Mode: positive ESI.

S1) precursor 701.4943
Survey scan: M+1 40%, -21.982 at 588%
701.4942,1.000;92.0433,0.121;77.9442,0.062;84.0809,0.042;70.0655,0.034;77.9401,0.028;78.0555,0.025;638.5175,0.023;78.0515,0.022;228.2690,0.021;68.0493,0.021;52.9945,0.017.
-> Small ions: 84.0809 C5H10N+, 78.0555 C2H8NO2+, 70.0655 C4H8N+, 68.0493 C4H6N+. Formula: undetermined. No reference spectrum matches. It comes off at 1212 s. Energy setting: 53.

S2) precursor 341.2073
100.1122,1.000 C6H14N+;84.0809,0.982 C5H10N+;276.7283,0.590;210.1495,0.479 C12H20NO2+ loss of C5H9NO3;227.1758,0.363 C12H23N2O2+ loss of C5H6O3;182.1545,0.311 C11H20NO+ loss of C6H9NO4;130.0865,0.296 C6H12NO2+;341.2076,0.268 precursor;277.2297,0.236;209.1653,0.200 C12H21N2O+ loss of C5H8O4;83.0856,0.169 C6H11+;213.1786,0.156;331.2546,0.130;111.0442,0.122 C6H7O2+;82.0653,0.109 C5H8N+;141.1148,0.103;212.1288,0.102 C11H18NO3+ loss of C6H11NO2;128.0708,0.090 C6H10NO2+.
-> Ion formula probably C17H29N2O5+. The spectrum may be mixed. It comes off at 1215 s. Energy setting: 53.

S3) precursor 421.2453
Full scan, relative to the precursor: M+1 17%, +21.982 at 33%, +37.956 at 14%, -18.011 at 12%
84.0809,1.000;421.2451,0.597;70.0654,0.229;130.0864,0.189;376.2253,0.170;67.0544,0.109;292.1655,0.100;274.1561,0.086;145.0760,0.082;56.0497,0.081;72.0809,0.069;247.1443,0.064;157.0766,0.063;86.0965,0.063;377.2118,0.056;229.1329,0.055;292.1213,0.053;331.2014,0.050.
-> Small ions: 157.0766 C10H9N2+, 145.0760 C9H9N2+, 130.0864 C6H12NO2+, 86.0965 C5H12N+, 84.0809 C5H10N+, 72.0809 C4H10N+, 70.0654 C4H8N+, 67.0544 C5H7+, 56.0497 C3H6N+. Formula candidates: C21H33N4O5+ 0.34. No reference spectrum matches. It comes off at 1216 s. Energy setting: 53.

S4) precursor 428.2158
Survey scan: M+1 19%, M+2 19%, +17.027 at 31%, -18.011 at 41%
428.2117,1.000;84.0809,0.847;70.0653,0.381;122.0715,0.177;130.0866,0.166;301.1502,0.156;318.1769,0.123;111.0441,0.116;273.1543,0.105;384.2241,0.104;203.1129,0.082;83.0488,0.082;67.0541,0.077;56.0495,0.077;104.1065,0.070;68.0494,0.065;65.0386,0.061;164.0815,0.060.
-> Small ions: 130.0866 C6H12NO2+, 122.0715 C6H8N3+, 111.0441 C6H7O2+, 84.0809 C5H10N+, 83.0488 C5H7O+, 70.0653 C4H8N+, 68.0494 C4H6N+, 67.0541 C5H7+, 65.0386 C5H5+, 56.0495 C3H6N+. Formula: undetermined. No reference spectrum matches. It comes off at 1216 s. Energy setting: 53.

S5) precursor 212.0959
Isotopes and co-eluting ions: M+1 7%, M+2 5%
212.0956,1.000 precursor;195.1133,0.332;70.0653,0.104 C4H8N+ loss of C3H10O4S;90.0915,0.096 C4H12NO+ loss of C3H6O3S;58.0654,0.092 C3H8N+ loss of C4H10O4S;123.0113,0.064 C3H7O3S+ loss of C4H11NO;72.0809,0.063 C4H10N+ loss of C3H8O4S;196.1169,0.036;168.0692,0.031 C5H14NO3S+ loss of C2H4O;98.0603,0.026 C5H8NO+ loss of C2H10O3S;167.1182,0.025;125.0711,0.023;88.0758,0.018 C4H10NO+ loss of C3H8O3S;59.0492,0.008;53.0236,0.006;80.0493,0.006;53.0022,0.006;122.0966,0.005.
-> Likely formula C7H17NO4S ([M+H]+, ion C7H18NO4S+). Class: Organic sulfonic acids and derivatives. It comes off at 1218 s. Energy setting: 53.
Ranked candidates for C7H17NO4S [M+H]+: C[N+](C)(CCO)CCCS(=O)(=O)[O-], p=26% | none of these, p=74%

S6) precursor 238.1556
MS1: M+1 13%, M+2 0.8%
84.0809,1.000 C5H10N+ loss of C7H10N2O2;130.0865,0.404 C6H12NO2+ loss of C6H8N2;238.1554,0.149 precursor;107.0493,0.095 C7H7O+ loss of C5H13N3O;220.1338,0.076;72.0810,0.072 C4H10N+ loss of C8H10N2O2;85.0842,0.059;109.0763,0.054 C6H9N2+ loss of C6H11NO2;110.0602,0.045 C6H8NO+ loss of C6H12N2O;67.0545,0.040 C5H7+ loss of C7H13N3O2;149.1077,0.029;56.0498,0.028;131.0900,0.025;108.0808,0.023;193.1340,0.017;107.0602,0.016;221.1381,0.015;121.0763,0.011.
-> Tentatively 2-amino-6-(pyridin-2-ylmethylamino)hexanoic acid, NC(CCCCNCc1ccccn1)C(=O)O (C12H19N3O2, [M+H]+). Class: Carboxylic acids and derivatives. It comes off at 1218 s. Energy setting: 53.
Ranked candidates for C12H19N3O2 [M+H]+: 2-amino-6-(pyridin-2-ylmethylamino)hexanoic acid, NC(CCCCNCc1ccccn1)C(=O)O, p=67% | none of these, p=33%

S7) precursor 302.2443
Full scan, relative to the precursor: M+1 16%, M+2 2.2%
243.1706,1.000 C12H23N2O3+ loss of C3H9N;302.2439,0.154 precursor;244.1739,0.152;84.0809,0.119 C5H10N+;60.0811,0.068 C3H10N+;58.0654,0.059 C3H8N+;70.0653,0.056 C4H8N+;67.0544,0.045 C5H7+;184.0973,0.041;199.1445,0.036;72.0809,0.022;257.1666,0.020;215.1759,0.019;258.1422,0.019;174.1030,0.017;211.1441,0.017;82.0653,0.015;197.1654,0.014.
-> Ion formula probably C15H32N3O3+. It comes off at 1219 s. Energy setting: 53.

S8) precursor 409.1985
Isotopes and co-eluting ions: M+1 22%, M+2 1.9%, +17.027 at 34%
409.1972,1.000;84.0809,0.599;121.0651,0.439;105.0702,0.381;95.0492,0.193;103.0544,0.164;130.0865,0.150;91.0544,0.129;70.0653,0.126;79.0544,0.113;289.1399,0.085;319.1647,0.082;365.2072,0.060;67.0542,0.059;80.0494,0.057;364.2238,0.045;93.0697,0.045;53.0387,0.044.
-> Formula candidates: C20H29N2O7+ 0.66; C21H33N2O2S2+ 0.10. If right, neutral C20H28N2O7, [M+H]+. Under C20H29N2O7+: fragment formulas: 365.2072 C19H29N2O5+, 319.1647 C17H23N2O4+, 289.1399 C12H21N2O6+, 130.0865 C6H12NO2+, 121.0651 C8H9O+, 105.0702 C8H9+, 103.0544 C8H7+, 95.0492 C6H7O+, 93.0697 C7H9+, 91.0544 C7H7+, 84.0809 C5H10N+, 80.0494 C5H6N+, 79.0544 C6H7+, 70.0653 C4H8N+, 67.0542 C5H7+, 53.0387 C4H5+. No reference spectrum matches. It comes off at 1219 s. Energy setting: 53.

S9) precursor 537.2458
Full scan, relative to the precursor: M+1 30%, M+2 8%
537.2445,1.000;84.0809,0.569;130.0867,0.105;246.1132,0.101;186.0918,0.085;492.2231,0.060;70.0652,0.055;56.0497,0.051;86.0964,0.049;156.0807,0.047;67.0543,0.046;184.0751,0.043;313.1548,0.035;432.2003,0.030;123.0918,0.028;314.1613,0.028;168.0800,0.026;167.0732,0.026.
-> Mass differences fit CH3NO to 492.2231. Small ions: 156.0807 C11H10N+, 130.0867 C6H12NO2+, 86.0964 C5H12N+, 84.0809 C5H10N+, 70.0652 C4H8N+, 67.0543 C5H7+, 56.0497 C3H6N+. Formula candidates: C26H37N2O10+ 0.26. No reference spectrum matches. It comes off at 1220 s. Energy setting: 53.

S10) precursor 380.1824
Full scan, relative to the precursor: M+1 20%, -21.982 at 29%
84.0809,1.000 C5H10N+;380.1804,0.468 precursor;130.0865,0.345 C6H12NO2+;251.1030,0.139 C12H15N2O4+ loss of C6H11NO2;67.0545,0.049 C5H7+;85.0841,0.048;70.0654,0.045 C4H8N+;56.0498,0.042 C3H6N+;233.0919,0.031;96.0446,0.028;161.0713,0.026;215.0822,0.023;336.2286,0.021;121.0647,0.021;173.0713,0.020;335.1619,0.018;252.1057,0.018;86.0966,0.018.
-> Ion formula probably C18H26N3O6+. It comes off at 1223 s. Energy setting: 53.

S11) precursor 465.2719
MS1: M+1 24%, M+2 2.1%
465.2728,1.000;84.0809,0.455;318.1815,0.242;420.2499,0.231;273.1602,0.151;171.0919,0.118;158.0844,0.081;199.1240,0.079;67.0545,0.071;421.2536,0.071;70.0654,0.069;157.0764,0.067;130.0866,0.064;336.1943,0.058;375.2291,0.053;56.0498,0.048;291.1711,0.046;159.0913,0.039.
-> Mass differences fit CH3NO to 420.2499. Small ions: 171.0919 C11H11N2+, 157.0764 C10H9N2+, 130.0866 C6H12NO2+, 84.0809 C5H10N+, 70.0654 C4H8N+, 67.0545 C5H7+, 56.0498 C3H6N+. Formula candidates: C23H37N4O6+ 0.44. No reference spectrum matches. It comes off at 1223 s. Energy setting: 53.

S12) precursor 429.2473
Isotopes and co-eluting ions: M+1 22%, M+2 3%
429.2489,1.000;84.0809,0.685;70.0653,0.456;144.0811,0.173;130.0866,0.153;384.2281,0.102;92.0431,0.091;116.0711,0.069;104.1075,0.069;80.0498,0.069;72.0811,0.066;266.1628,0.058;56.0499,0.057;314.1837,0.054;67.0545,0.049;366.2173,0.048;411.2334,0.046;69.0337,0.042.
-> Small ions: 144.0811 C10H10N+, 130.0866 C6H12NO2+, 116.0711 C5H10NO2+, 104.1075 C5H14NO+, 84.0809 C5H10N+, 80.0498 C5H6N+, 72.0811 C4H10N+, 70.0653 C4H8N+, 69.0337 C4H5O+, 67.0545 C5H7+, 56.0499 C3H6N+. Formula: undetermined. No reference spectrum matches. It comes off at 1223 s. Energy setting: 53.

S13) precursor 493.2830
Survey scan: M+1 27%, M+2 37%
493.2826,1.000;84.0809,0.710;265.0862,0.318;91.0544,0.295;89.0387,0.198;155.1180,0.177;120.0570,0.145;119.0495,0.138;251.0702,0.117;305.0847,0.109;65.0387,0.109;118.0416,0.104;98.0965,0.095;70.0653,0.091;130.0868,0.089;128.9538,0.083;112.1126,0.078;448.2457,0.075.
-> Small ions: 155.1180 C8H15N2O+, 130.0868 C6H12NO2+, 112.1126 C7H14N+, 98.0965 C6H12N+, 91.0544 C7H7+, 89.0387 C7H5+, 84.0809 C5H10N+, 70.0653 C4H8N+, 65.0387 C5H5+. Formula: undetermined. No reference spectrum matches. It comes off at 1224 s. Energy setting: 53.

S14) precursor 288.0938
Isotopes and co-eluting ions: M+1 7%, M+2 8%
96.9953,1.000 CH5O3S+ loss of C8H17NO2S;288.0933,0.737 precursor;270.0828,0.432 C9H20NO4S2+ loss of H2O;84.0809,0.267 C5H10N+;229.1547,0.140;197.1290,0.136;168.0693,0.126 C5H14NO3S+ loss of C4H8O2S;70.0653,0.120 C4H8N+;58.0654,0.085 C3H8N+;200.9887,0.080 C4H9O5S2+ loss of C5H13N;271.0853,0.074;115.0060,0.072;159.0916,0.054;227.1393,0.053;108.0685,0.050;130.0865,0.047 C6H12NO2+ loss of C3H10O3S2;97.9948,0.041;86.0965,0.041 C5H12N+.
-> Ion formula probably C9H22NO5S2+. It comes off at 1226 s. Energy setting: 53.

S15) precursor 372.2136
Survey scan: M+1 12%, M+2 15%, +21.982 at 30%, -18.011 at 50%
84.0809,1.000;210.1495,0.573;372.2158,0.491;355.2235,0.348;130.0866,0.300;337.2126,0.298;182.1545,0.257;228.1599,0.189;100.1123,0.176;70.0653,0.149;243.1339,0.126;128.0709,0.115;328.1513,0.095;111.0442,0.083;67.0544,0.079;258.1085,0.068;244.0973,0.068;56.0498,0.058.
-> Small ions: 130.0866 C6H12NO2+, 128.0709 C6H10NO2+, 111.0442 C6H7O2+, 100.1123 C6H14N+, 84.0809 C5H10N+, 70.0653 C4H8N+, 67.0544 C5H7+, 56.0498 C3H6N+. Formula: undetermined. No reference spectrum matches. It comes off at 1226 s. Energy setting: 53.

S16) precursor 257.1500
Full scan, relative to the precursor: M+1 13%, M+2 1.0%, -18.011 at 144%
257.1498,1.000 precursor;167.1183,0.294 C9H15N2O+ loss of C3H6O3;84.0809,0.084 C5H10N+ loss of C7H11NO4;122.0842,0.059 C7H10N2+•;123.0922,0.048 C7H11N2+ loss of C5H10O4;213.1239,0.048 C10H17N2O3+ loss of C2H4O;70.0653,0.046 C4H8N+ loss of C8H13NO4;121.0764,0.041 C7H9N2+ loss of C5H12O4;109.0765,0.040 C6H9N2+ loss of C6H12O4;108.0685,0.039 C6H8N2+•;72.0810,0.035 C4H10N+ loss of C8H11NO4;107.0605,0.035 C6H7N2+ loss of C6H14O4;133.0763,0.035 C8H9N2+ loss of C4H12O4;137.0711,0.034 C7H9N2O+ loss of C5H12O3;151.0867,0.034 C8H11N2O+ loss of C4H10O3;94.0653,0.029 C6H8N+ loss of C6H13NO4;212.0957,0.029;239.1387,0.028 C12H19N2O3+ loss of H2O.
-> Ion formula probably C12H21N2O4+. The call may need more than this one scan. It comes off at 1229 s. Energy setting: 53.
Ranked candidates for C12H20N2O4 [M+H]+: 2-amino-6-(3-prop-2-ynoxypropanoylamino)hexanoic acid, C#CCOCCC(=O)NCCCCC(N)C(=O)O, p=13% | NC(CCCCNC(=O)C1CCC(=O)C1)C(=O)O, p=3% | none of these, p=84%

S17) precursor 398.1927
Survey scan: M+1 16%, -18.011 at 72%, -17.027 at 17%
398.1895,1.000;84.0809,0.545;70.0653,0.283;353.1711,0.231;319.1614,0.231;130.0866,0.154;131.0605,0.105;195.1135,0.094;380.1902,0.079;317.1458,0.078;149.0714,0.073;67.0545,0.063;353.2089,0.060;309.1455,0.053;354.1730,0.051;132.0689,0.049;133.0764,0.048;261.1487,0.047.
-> Mass differences fit CH3NO to 353.1711, C8H13NO5 to 195.1135. Small ions: 133.0764 C8H9N2+, 131.0605 C8H7N2+, 130.0866 C6H12NO2+, 84.0809 C5H10N+, 70.0653 C4H8N+, 67.0545 C5H7+. Formula: undetermined. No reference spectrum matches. It comes off at 1230 s. Energy setting: 53.

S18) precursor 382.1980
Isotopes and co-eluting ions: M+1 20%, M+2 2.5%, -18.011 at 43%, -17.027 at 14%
84.0809,1.000 C5H10N+;130.0866,0.273 C6H12NO2+;254.1500,0.145 C12H20N3O3+ loss of C6H8O3;125.0712,0.089 C6H9N2O+;67.0544,0.075 C5H7+;70.0653,0.071 C4H8N+;85.0843,0.071;339.1928,0.062 C17H27N2O5+ loss of HNCO;209.1295,0.055 C11H17N2O2+ loss of C7H11NO4;56.0498,0.053 C3H6N+;189.1031,0.052 C11H13N2O+ loss of C7H15NO5;195.1130,0.044 C10H15N2O2+ loss of C8H13NO4;255.1317,0.042;86.0965,0.040 C5H12N+;237.1235,0.040;80.0497,0.039;107.0605,0.036;123.0916,0.035.
-> Ion formula probably C18H28N3O6+. The call may need more than this one scan. It comes off at 1230 s. Energy setting: 53.

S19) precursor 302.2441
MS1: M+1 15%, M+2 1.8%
243.1707,1.000 C12H23N2O3+ loss of C3H9N;302.2440,0.152 precursor;244.1738,0.146;72.0810,0.142 C4H10N+;84.0810,0.096 C5H10N+;60.0810,0.082 C3H10N+;58.0654,0.070 C3H8N+;285.1454,0.056;67.0544,0.049 C5H7+;184.0974,0.045;199.1447,0.038;70.0653,0.028;214.0719,0.027;215.1756,0.021;56.0498,0.016;174.1036,0.013;85.0650,0.013;156.1026,0.013.
-> Ion formula probably C15H32N3O3+. It comes off at 1233 s. Energy setting: 53.

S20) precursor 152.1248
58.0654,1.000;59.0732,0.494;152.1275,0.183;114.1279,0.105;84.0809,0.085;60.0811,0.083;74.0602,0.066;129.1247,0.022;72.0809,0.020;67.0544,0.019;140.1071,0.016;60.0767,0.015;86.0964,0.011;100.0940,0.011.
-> Formula: undetermined. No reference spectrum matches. The spectrum may be mixed. It comes off at 1235 s. Energy setting: 53.

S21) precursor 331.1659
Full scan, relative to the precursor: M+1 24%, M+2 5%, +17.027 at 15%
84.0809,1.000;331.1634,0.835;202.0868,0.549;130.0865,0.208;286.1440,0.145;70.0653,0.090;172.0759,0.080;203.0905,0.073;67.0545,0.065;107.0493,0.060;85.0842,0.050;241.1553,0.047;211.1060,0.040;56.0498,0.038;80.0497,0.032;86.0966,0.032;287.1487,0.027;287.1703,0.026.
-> Mass differences fit CH3NO to 286.1440. Formula candidates: C18H23N2O4+ 0.68. If right, neutral C18H22N2O4, [M+H]+. Under C18H23N2O4+: assigned ions: 286.1440 C17H20NO3+, 202.0868 C12H12NO2+, 172.0759 C11H10NO+, 130.0865 C6H12NO2+, 107.0493 C7H7O+, 84.0809 C5H10N+, 70.0653 C4H8N+, 67.0545 C5H7+. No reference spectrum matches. It comes off at 1237 s. Energy setting: 53.

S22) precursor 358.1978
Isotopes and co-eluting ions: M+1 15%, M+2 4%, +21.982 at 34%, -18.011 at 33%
84.0809,1.000 C5H10N+;358.1984,0.485 precursor;130.0866,0.311 C6H12NO2+;70.0653,0.100 C4H8N+;229.1186,0.069 C10H17N2O4+ loss of C6H11NO2;67.0544,0.054 C5H7+;85.0842,0.050;230.0850,0.039;56.0498,0.036;313.1772,0.028;72.0809,0.028;151.0869,0.027;94.0652,0.024;122.0603,0.023;144.0816,0.020;123.0556,0.019;314.1432,0.019;142.0868,0.019.
-> Ion formula probably C16H28N3O6+. It comes off at 1237 s. Energy setting: 53.

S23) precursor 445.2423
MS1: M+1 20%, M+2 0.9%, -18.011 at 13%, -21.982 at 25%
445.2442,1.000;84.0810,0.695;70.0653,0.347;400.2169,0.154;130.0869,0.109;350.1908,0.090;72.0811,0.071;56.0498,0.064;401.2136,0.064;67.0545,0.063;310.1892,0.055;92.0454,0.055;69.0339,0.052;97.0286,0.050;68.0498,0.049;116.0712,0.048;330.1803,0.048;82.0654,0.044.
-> Small ions: 130.0869 C6H12NO2+, 116.0712 C5H10NO2+, 97.0286 C5H5O2+, 84.0810 C5H10N+, 82.0654 C5H8N+, 72.0811 C4H10N+, 70.0653 C4H8N+, 69.0339 C4H5O+, 68.0498 C4H6N+, 67.0545 C5H7+, 56.0498 C3H6N+. Formula candidates: C21H34N4NaO5+ 0.13. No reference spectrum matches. It comes off at 1238 s. Energy setting: 53.

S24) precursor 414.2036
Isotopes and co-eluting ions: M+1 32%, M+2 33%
414.2019,1.000 precursor;84.0809,0.855 C5H10N+;285.1235,0.278 C16H17N2O3+ loss of C6H11NO2;369.1800,0.163;130.0865,0.151 C6H12NO2+;225.1025,0.098 C14H13N2O+ loss of C8H15NO4;195.0921,0.084 C13H11N2+;70.0653,0.070 C4H8N+;224.0948,0.067;206.0842,0.065;67.0545,0.065 C5H7+;286.1268,0.062;207.0914,0.057 C14H11N2+;56.0498,0.048 C3H6N+;205.0764,0.047 C14H9N2+;353.1736,0.046;86.0966,0.043 C5H12N+;85.0842,0.042.
-> Ion formula probably C22H28N3O5+. It comes off at 1238 s. Energy setting: 53.

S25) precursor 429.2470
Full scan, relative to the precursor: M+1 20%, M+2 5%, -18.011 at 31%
429.2450,1.000 precursor;84.0810,0.834 C5H10N+;70.0653,0.443 C4H8N+;130.0867,0.196 C6H12NO2+;104.1073,0.157 C5H14NO+;144.0808,0.141 C10H10N+;384.2240,0.104 C17H30N5O5+ loss of CH3NO;266.1608,0.091;116.0704,0.087 C5H10NO2+;68.0496,0.073 C4H6N+;80.0495,0.072 C5H6N+;82.0653,0.068 C5H8N+;56.0497,0.066 C3H6N+;366.2152,0.066 C17H28N5O4+ loss of CH5NO2;301.1402,0.065 C13H21N2O6+ loss of C5H12N4;67.0544,0.065 C5H7+;411.2340,0.062;72.0808,0.061 C4H10N+.
-> Tentatively Glucosepane, NC(CCCCN1CC(O)C(O)CC2NC(=NCCCC(N)C(=O)O)N=C21)C(=O)O (C18H32N6O6, [M+H]+). It comes off at 1238 s. Energy setting: 53.
Ranked candidates for C18H32N6O6 [M+H]+: Glucosepane, NC(CCCCN1CC(O)C(O)CC2NC(=NCCCC(N)C(=O)O)N=C21)C(=O)O, p=56% | none of these, p=44%

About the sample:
Species named by the depositors: Mus musculus
MS platform: Thermo Q Exactive Orbitrap
Preparation in this study: Stool homogenized in 50% acetonitrile, extracted with cold methanol containing labelled internal standards; 10 uL injected on HILIC (ZIC-pHILIC) LC-MS, Q Exactive Orbitrap, full scan with polarity switching, 85-1275 m/z; IDEOM processing.
Run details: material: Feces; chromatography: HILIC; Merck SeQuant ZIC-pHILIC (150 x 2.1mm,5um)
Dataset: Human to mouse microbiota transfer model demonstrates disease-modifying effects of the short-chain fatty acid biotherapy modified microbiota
